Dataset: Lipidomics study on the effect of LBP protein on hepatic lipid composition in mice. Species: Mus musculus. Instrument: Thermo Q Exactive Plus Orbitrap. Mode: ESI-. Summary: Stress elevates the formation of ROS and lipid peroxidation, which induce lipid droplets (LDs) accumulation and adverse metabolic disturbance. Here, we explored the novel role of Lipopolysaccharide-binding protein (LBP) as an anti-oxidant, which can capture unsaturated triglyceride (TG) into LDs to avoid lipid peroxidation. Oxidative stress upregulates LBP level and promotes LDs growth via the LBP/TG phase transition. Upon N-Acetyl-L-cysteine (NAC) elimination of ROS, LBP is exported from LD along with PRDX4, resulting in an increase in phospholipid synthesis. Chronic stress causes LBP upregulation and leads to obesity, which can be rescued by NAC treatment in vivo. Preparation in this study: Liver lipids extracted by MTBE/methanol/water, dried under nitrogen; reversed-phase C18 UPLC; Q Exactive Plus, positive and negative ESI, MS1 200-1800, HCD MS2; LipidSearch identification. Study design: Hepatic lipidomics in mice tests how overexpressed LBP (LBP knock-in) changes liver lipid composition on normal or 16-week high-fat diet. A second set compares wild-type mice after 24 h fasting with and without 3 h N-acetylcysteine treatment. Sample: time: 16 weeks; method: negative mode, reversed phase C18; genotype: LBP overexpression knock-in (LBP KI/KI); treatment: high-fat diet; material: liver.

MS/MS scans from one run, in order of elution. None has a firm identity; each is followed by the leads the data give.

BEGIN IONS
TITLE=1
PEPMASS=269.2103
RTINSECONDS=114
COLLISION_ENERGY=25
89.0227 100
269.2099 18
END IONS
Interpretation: Composition C16H29O3-; not identified further. A better scan would help confirm this. Some main peaks are unassigned, so the spectrum may be mixed. The spectrum may be mixed.

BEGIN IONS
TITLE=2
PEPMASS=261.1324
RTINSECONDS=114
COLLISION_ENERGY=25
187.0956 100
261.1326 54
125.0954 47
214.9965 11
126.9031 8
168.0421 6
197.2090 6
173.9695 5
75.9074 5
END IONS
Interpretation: Ion formula probably C12H21O6-.
Peak formulas, by exact mass: 125.0954: C8H13O- (C4H8O5 lost); 187.0956: C9H15O4- (C3H6O2 lost); 261.1326: C12H21O6- (precursor)

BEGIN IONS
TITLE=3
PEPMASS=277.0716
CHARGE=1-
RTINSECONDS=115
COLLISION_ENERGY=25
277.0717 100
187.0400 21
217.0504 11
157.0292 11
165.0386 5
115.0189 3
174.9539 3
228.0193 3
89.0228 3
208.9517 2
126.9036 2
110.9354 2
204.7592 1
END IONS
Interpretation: Neutral losses: C2H4O2 to 217.0504, C6H10O5 to 115.0189.

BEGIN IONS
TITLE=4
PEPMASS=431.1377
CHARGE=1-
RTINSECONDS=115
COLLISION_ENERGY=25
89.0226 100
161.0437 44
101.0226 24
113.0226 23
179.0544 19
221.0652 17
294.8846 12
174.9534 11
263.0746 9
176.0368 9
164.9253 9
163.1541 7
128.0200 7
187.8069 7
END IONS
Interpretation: Ion formula probably C15H27O14-. Some main peaks are unassigned, so the spectrum may be mixed.

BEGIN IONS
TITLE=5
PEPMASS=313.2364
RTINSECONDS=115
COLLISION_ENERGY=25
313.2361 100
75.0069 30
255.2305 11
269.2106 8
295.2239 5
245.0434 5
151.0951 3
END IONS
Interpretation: Ion formula probably C18H33O4-.

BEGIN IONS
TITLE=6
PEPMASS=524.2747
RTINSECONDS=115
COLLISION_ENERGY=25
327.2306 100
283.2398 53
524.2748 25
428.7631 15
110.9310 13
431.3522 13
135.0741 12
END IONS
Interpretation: Ion C27H43NO7P-, likely [M-H]- of C27H44NO7P; structure open.

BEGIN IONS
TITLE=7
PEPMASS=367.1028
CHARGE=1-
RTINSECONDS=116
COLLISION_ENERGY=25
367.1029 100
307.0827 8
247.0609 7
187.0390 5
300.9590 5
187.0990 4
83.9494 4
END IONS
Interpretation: Ion formula probably C18H15N4O5-.

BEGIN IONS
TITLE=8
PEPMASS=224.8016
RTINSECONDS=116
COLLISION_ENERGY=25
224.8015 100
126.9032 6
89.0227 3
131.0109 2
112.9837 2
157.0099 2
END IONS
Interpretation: Likely inorganic or metal-containing ion. A better scan would help confirm this.
